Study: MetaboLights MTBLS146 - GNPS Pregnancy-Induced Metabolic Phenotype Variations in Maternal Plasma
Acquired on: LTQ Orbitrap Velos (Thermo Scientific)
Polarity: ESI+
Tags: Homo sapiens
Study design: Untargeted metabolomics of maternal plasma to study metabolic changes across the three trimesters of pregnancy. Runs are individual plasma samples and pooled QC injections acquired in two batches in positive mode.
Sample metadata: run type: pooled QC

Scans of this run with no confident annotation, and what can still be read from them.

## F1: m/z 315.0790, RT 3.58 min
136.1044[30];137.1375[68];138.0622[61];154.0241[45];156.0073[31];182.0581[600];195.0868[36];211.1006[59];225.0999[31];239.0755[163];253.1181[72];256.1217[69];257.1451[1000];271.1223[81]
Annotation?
Tentative composition C10H16N2NaO8+. A better scan would help confirm this. Some main peaks are unassigned, so the spectrum may be mixed.

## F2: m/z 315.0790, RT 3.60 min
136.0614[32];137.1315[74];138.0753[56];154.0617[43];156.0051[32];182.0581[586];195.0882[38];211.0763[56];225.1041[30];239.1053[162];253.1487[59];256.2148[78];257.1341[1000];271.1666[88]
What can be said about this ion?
Tentative composition C10H16N2NaO8+. A better scan would help confirm this. Some main peaks are unassigned, so the spectrum may be mixed.

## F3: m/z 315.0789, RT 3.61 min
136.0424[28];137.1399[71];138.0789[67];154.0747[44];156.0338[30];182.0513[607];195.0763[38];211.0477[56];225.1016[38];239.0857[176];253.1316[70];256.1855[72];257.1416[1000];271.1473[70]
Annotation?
Tentative composition C10H16N2NaO8+. A better scan would help confirm this. Some main peaks are unassigned, so the spectrum may be mixed.

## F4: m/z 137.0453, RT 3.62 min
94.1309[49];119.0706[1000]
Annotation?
Tentative composition C4H9O5+. A better scan would help confirm this. Some main peaks are unassigned, so the spectrum may be mixed.

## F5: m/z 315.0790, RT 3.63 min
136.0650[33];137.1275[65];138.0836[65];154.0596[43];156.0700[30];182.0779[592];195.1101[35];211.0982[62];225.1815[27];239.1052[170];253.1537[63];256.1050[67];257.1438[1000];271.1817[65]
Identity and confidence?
Composition C10H16N2NaO8+; not identified further. A better scan would help confirm this. Some main peaks are unassigned, so the spectrum may be mixed.

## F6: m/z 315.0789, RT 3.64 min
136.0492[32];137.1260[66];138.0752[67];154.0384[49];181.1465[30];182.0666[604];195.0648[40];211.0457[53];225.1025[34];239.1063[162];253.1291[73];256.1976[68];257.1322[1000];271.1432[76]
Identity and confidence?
Tentative composition C10H16N2NaO8+. A better scan would help confirm this. Some main peaks are unassigned, so the spectrum may be mixed.

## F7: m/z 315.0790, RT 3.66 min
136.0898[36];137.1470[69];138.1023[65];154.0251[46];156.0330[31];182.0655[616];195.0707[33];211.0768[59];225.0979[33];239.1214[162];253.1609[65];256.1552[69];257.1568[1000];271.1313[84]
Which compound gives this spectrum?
Tentative composition C10H16N2NaO8+. A better scan would help confirm this. Some main peaks are unassigned, so the spectrum may be mixed.

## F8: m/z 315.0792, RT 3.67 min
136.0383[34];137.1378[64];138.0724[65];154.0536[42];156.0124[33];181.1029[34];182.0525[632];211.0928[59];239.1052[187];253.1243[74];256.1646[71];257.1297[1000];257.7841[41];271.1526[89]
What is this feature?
Tentative composition C10H16N2NaO8+. A better scan would help confirm this. Some main peaks are unassigned, so the spectrum may be mixed.
